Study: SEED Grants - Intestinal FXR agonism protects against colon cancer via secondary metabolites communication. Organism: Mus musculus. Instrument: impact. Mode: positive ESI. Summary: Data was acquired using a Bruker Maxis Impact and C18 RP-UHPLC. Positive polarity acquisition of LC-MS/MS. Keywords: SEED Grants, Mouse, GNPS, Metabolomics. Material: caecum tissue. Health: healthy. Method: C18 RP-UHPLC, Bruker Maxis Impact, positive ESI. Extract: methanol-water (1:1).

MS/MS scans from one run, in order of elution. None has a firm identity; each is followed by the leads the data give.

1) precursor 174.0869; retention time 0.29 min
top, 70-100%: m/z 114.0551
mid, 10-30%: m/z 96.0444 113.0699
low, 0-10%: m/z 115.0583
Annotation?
Best ion formula, uncertain: C6H12N3O3+. The call may need more than this one scan.
Peaks:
- 96.0444: C5H6NO+ (CH6N2O2 lost)
- 113.0699: C5H9N2O+ (CH3NO2 lost)
- 114.0551: C5H8NO2+ (CH4N2O lost)
Possible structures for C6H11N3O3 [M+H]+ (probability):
- 2-oxoarginine, N=C(N)NCCCC(=O)C(=O)O 0.25
- something else 0.75

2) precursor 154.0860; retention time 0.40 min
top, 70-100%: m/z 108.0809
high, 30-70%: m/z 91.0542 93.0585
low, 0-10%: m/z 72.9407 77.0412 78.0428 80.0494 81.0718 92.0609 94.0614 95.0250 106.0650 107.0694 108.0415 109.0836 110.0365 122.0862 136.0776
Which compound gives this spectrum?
Likely formula C8H11NO2 ([M+H]+, ion C8H12NO2+).
Peaks:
- 80.0494: C5H6N+ (C3H6O2 lost)
- 91.0542: C7H7+ (CH5NO2 lost)
- 106.0650: C7H8N+ (CH4O2 lost)
- 108.0809: C7H10N+ (CH2O2 lost)
Possible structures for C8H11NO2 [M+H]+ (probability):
- 3-propylidene-Delta1-pyrroline-5-carboxylic acid, CCC=C1C=NC(C(=O)O)C1 0.11
- something else 0.89

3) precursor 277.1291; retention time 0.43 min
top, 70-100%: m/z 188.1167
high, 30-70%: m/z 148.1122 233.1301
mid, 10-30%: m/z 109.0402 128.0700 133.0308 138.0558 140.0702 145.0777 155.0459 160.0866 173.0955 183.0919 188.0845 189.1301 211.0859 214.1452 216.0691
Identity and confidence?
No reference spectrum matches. No formula scored well. Fragments with one fitting formula: 160.0866 C9H10N3+, 148.1122 C10H14N+, 140.0702 C7H10NO2+.
